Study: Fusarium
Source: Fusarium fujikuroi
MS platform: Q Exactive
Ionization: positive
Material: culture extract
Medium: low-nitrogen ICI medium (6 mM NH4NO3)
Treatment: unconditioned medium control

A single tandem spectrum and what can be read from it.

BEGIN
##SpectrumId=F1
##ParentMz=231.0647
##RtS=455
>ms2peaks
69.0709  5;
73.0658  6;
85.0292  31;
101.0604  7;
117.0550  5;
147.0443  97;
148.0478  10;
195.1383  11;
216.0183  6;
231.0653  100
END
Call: Best ion formula, uncertain: C13H11O4+.
Peak assignments: 85.0292 C4H5O2+; 147.0443 C9H7O2+ (loss of C4H4O2); 231.0653 C13H11O4+ (precursor)
